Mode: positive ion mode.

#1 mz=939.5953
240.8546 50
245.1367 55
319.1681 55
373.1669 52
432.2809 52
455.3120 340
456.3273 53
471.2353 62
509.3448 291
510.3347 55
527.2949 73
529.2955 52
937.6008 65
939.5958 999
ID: [M+Na]+ of C56H84O10; best candidate, uncertain: CC(C)(C)c1cc(CCC(=O)OCC(CO)(COC(=O)CCc2cc(C(C)(C)C)c(O)c(C(C)(C)C)c2)COC(=O)CCc2cc(C(C)(C)C)c(O)c(C(C)(C)C)c2)cc(C(C)(C)C)c1O. Another ion of the same compound would help confirm this. Retention time: 8.6 min.
Peaks: 245.1367 C10H22NaO5+; 319.1681 C22H23O2+; 432.2809 C33H36+•; 455.3120 C27H44NaO4+; 471.2353 C25H36NaO7+; 509.3448 C27H50NaO7+; 510.3347 C32H46O5+•; 529.2955 C34H41O5+; 939.5958 C56H84NaO10+ precursor

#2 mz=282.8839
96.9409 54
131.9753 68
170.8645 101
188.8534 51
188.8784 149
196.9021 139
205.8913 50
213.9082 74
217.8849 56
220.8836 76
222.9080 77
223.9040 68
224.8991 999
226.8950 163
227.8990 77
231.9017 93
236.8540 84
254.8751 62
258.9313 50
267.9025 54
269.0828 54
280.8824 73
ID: Likely inorganic or metal-containing ion. Retention time: 12.3 min.

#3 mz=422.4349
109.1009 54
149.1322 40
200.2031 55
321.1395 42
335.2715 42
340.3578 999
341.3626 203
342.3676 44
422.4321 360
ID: Tentative composition C28H56NO+. Class: Fatty Acyls. Retention time: 9.5 min.
Peaks: 109.1009 C8H13+; 149.1322 C11H17+; 340.3578 C22H46NO+ loss of C6H10; 422.4321 C28H56NO+ precursor
Possible structures for C28H55NO [M+H]+ (probability): N-cyclohexyldocosanamide, CCCCCCCCCCCCCCCCCCCCCC(=O)NC1CCCCC1: 15%; something else: 85%

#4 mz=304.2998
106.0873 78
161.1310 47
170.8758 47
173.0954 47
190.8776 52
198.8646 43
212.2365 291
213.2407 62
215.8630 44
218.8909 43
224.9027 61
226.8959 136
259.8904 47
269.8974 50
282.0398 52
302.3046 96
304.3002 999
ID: The ion is C21H38N+. Retention time: 12.3 min.

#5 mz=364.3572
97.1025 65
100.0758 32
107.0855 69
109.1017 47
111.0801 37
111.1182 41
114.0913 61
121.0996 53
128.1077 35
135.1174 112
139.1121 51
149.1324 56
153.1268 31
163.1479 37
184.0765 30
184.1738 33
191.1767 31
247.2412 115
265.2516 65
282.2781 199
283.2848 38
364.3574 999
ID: A weak lead: FA 18:1 amide of cyclohexylamine, C24H45NO, [M+H]+. Retention time: 8.2 min.
Peaks: 100.0758 C5H10NO+; 107.0855 C8H11+; 109.1017 C8H13+; 111.0801 C7H11O+; 114.0913 C6H12NO+; 128.1077 C7H14NO+; 135.1174 C10H15+; 139.1121 C9H15O+; 149.1324 C11H17+; 153.1268 C10H17O+; 163.1479 C12H19+; 247.2412 C18H31+ loss of C6H15NO; 265.2516 C18H33O+ loss of C6H13N; 282.2781 C18H36NO+ loss of C6H10; 364.3574 C24H46NO+ precursor

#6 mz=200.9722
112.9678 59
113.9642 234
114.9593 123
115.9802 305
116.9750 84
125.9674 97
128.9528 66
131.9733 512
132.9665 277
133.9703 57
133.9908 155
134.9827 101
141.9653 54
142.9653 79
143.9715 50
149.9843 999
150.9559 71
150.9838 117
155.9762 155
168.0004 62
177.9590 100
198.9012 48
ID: Likely inorganic or metal-containing ion. Retention time: 12.5 min.

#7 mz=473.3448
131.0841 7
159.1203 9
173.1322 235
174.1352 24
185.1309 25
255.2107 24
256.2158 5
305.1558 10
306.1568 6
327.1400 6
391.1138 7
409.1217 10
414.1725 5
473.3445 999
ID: Likely formula C24H50O7 ([M+Na]+, ion C24H50NaO7+). Another ion of the same compound would help confirm this. Retention time: 6.5 min.
Peaks: 173.1322 C13H17+; 255.2107 C19H27+; 473.3445 C24H50NaO7+ precursor

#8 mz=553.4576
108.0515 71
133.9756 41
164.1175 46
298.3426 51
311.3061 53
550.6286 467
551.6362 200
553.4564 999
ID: Tentative composition C35H62NaO3+. Another ion of the same compound would help confirm this. Retention time: 10.1 min.

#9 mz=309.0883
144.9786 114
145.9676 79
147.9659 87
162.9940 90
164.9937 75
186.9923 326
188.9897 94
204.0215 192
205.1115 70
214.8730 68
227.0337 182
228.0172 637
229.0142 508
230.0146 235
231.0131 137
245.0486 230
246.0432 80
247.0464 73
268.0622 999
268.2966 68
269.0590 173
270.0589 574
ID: Likely metal adduct ion. Retention time: 12.2 min.

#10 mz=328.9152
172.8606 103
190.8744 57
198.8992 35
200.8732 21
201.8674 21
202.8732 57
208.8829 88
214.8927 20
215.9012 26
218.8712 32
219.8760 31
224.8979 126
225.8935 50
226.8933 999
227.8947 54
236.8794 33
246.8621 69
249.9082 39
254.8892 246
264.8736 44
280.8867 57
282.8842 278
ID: Likely inorganic or metal-containing ion. Retention time: 12.6 min.

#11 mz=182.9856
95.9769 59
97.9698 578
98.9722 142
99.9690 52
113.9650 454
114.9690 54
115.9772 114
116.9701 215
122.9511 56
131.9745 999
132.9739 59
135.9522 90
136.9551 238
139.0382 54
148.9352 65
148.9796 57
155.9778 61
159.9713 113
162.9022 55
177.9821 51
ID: Likely inorganic or metal-containing ion. Retention time: 13.7 min.

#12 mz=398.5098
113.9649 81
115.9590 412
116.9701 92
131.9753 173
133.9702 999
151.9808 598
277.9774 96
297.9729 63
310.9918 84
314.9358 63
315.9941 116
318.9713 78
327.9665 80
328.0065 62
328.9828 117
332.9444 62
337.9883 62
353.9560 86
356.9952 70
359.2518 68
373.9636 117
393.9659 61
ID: Likely inorganic or metal-containing ion. Retention time: 13.5 min.

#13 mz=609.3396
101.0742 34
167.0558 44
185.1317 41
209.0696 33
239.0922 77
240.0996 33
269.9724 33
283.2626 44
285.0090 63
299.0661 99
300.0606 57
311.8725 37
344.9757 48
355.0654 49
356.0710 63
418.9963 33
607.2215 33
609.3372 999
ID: Likely siloxane background ion. A better scan would help confirm this. Retention time: 9.8 min.

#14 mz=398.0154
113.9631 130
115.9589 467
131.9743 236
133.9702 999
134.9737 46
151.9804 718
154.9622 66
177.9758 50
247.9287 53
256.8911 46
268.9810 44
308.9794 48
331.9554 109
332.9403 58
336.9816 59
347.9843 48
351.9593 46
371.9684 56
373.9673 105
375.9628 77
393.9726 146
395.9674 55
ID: Likely inorganic or metal-containing ion. Retention time: 13.1 min.

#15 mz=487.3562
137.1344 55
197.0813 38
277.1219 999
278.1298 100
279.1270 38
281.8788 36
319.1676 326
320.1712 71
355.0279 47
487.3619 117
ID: Tentative formulas, best first: C26H51N2O4S+ 0.53. The first would be C26H50N2O4S as [M+H]+. Assuming C26H51N2O4S+: fragments: 319.1676 C14H27N2O4S+, 277.1219 C11H21N2O4S+. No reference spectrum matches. Retention time: 8.7 min.

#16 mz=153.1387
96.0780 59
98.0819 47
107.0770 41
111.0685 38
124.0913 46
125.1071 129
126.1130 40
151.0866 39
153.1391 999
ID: The ion is C9H17N2+. Retention time: 9.5 min.

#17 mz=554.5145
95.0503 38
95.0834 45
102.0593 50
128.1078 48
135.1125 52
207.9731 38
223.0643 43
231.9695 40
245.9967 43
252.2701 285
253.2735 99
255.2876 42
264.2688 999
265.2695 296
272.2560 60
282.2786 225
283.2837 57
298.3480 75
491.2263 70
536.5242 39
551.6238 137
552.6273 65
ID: A weak lead: Cer 34:1;O3, C34H67NO4, [M+H]+. A better scan would help confirm this. Retention time: 9.1 min.
Peaks: 128.1078 C7H14NO+; 264.2688 C18H34N+; 282.2786 C18H36NO+

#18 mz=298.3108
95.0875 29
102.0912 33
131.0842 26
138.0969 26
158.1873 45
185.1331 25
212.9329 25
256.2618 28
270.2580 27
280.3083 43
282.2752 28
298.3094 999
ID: Tentative composition C19H40NO+. A better scan would help confirm this. Retention time: 7.9 min.

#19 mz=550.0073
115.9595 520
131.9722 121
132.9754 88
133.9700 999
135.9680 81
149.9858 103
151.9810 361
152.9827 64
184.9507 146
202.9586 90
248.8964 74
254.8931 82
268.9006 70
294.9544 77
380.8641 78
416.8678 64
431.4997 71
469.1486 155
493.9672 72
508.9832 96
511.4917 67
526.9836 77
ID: Likely inorganic or metal-containing ion. Retention time: 12.7 min.

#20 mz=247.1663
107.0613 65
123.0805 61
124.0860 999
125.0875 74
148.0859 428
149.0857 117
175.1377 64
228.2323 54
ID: Tentative composition C12H19N6+. This spectrum alone may not be enough to confirm it. Retention time: 8.0 min.
Peaks: 107.0613 C6H7N2+ loss of C6H12N4; 124.0860 C6H10N3+ loss of C6H9N3; 148.0859 C8H10N3+ loss of C4H9N3

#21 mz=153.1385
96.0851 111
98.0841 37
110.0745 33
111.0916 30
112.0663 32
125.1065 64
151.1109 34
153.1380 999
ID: Tentative composition C9H17N2+. A better scan would help confirm this. Retention time: 10.1 min.

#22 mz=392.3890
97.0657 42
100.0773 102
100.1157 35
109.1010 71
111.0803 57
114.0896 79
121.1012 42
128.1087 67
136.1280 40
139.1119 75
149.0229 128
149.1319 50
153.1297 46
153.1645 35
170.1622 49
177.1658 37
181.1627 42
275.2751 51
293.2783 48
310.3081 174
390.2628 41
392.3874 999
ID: By mass alone: 139.1119 C9H15O+, 121.1012 C9H13+, 111.0803 C7H11O+, 109.1010 C8H13+. Formula: undetermined. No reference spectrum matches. Retention time: 8.7 min.

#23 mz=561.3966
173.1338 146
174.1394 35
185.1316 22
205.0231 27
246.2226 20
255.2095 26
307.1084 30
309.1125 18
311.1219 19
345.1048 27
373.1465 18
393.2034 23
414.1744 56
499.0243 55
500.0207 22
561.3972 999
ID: Tentative composition C28H58NaO9+. Another ion of the same compound would help confirm this. Retention time: 6.5 min.

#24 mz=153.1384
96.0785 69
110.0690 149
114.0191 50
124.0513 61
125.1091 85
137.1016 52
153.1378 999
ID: Tentative composition C9H17N2+. Retention time: 8.5 min.

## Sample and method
Source given for the study: Chordata
Instrument: maXis
Extract: methanol (100%)
Material: feces (bile acid extract)
Animal group: mammal
Health: no disease reported
Method: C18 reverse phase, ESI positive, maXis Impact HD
Project: TEST Bile Acids
Tags: Bile Acids
